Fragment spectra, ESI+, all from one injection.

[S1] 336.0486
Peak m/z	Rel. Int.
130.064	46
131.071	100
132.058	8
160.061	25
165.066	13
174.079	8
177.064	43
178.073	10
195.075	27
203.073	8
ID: Candidate ion formulas, none certain: C10H14N3O8S+ 0.35. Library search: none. tR 0.8 min.

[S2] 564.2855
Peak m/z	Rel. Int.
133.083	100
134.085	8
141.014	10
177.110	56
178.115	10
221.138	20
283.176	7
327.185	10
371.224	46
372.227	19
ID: C22H46NO15+; most likely C22H42O15 as [M+NH4]+. No structure assigned. tR 2.6 min.

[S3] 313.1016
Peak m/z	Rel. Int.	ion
103.037	23
119.073	17
130.063	14	C9H8N+
131.069	38	C6H11O3+
132.057	13
165.064	100	C8H9N2O2+
177.065	24	C9H9N2O2+
195.075	22	C9H11N2O3+
230.068	21
247.067	32
ID: Tentative composition C13H17N2O7+. Likely class: Benzene and substituted derivatives. Confidence 0.59. tR 1.8 min.
Chance of each structure for C13H16N2O7 [M+H]+: O=C(O)CCC(=O)NC(CO)C(O)c1ccc([N+](=O)[O-])cc1: 40%; not listed: 60%

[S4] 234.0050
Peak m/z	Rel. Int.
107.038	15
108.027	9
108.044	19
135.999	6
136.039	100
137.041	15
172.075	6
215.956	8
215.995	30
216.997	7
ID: Precursor loses H2O to 215.995. Candidate ion formulas, none certain: C7H8NO6S+ 0.67. Top candidate: [M+H]+ of C7H7NO6S. If C7H8NO6S+: assigned ions: 215.995 C7H6NO5S+, 136.039 C7H6NO2+, 108.044 C6H6NO+. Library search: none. tR 1.1 min.

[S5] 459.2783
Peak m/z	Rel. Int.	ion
103.038	13	C4H7O3+
117.082	2
131.068	3
133.085	100	C6H13O3+
134.088	4
175.097	4	C8H15O4+
177.112	24	C8H17O4+
178.116	4
221.138	2
239.146	3
ID: Tentatively decaethylene glycol, OCCOCCOCCOCCOCCOCCOCCOCCOCCOCCO (C20H42O11, [M+H]+). Likely class: Organooxygen compounds. Confidence 0.63. tR 3.0 min.
Chance of each structure for C20H42O11 [M+H]+: decaethylene glycol, OCCOCCOCCOCCOCCOCCOCCOCCOCCOCCO: 63%; not listed: 37%

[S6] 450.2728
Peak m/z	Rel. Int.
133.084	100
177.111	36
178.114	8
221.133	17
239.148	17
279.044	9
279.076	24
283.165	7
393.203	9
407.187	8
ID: No confident formula. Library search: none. tR 3.7 min.

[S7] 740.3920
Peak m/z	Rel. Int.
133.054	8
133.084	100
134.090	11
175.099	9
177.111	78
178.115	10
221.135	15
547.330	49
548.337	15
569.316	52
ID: No confident formula. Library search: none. tR 3.1 min.

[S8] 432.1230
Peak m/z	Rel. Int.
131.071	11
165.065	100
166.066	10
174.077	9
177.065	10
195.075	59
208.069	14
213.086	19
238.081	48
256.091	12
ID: Precursor loses C6H8O6 to 256.091. Candidate ion formulas, none certain: C16H22N3O11+ 0.24; C20H22N3O6S+ 0.18. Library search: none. tR 0.9 min.

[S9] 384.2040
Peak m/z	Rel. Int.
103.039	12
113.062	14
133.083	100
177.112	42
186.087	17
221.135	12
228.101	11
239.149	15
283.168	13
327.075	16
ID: No confident formula. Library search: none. tR 3.5 min.

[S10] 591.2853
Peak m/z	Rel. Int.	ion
133.084	100	C6H13O3+
134.088	7
141.018	6	C6H5O4+
177.111	42	C8H17O4+
221.139	10	C10H21O5+
239.147	4
327.197	4
371.222	4
415.251	21	C18H39O10+
416.252	6
ID: C24H47O16+; most likely C24H46O16 as [M+H]+. No structure assigned. Likely class: Organooxygen compounds. Confidence 0.77. tR 2.8 min.
Chance of each structure for C24H46O16 [M+H]+: O=C(O)C1OC(OCCOCCOCCOCCOCCOCCOCCOCCOCCO)C(O)C(O)C1O (in silico): 17%; not listed: 83%

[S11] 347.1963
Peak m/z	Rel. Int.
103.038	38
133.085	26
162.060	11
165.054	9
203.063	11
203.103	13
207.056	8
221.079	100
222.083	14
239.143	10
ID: Low-mass fragments fit 103.038 C4H7O3+. Candidate ion formulas, none certain: C19H27N2O4+ 0.18. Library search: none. tR 3.5 min.

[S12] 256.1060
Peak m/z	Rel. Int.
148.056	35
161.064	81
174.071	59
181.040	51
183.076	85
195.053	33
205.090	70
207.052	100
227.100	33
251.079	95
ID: No confident formula. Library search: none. tR 3.1 min.

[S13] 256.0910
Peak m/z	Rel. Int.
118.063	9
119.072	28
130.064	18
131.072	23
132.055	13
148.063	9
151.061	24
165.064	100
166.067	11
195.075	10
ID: Candidate ion formulas, none certain: C10H14N3O5+ 0.13. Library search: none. tR 1.0 min.

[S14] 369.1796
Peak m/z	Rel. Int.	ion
103.038	60	C4H7O3+
133.086	30
134.092	17
175.083	16
177.110	18
178.101	12
221.079	35	C12H13O4+
261.128	16	C19H17O+
284.175	13
369.178	100	C21H25N2O4+ precursor
ID: Tentative composition C21H25N2O4+. Confidence 0.76. tR 3.5 min.

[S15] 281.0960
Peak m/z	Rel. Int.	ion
109.066	7
119.036	10
126.017	23	C5H4NO3+
136.060	100	C4H10NO4+
137.070	10	C7H9N2O+
138.056	8
153.118	6
162.040	50	C6H4N5O+
236.065	7
236.089	16
ID: Tentatively 3-hydroxy-2-(7H-purin-6-ylcarbamoylamino)butanoic acid, CC(O)C(NC(=O)Nc1ncnc2nc[nH]c12)C(=O)O (C10H12N6O4, [M+H]+). Confidence 0.58. tR 1.1 min.
Chance of each structure for C10H12N6O4 [M+H]+: 3-hydroxy-2-(7H-purin-6-ylcarbamoylamino)butanoic acid, CC(O)C(NC(=O)Nc1ncnc2nc[nH]c12)C(=O)O: 58%; not listed: 42%

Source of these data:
Source given for the study: animalia
MS platform: maXis
Preparation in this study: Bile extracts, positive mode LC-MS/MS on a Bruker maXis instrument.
Material: bile
Method: positive mode LC-MS/MS, maXis
Dataset: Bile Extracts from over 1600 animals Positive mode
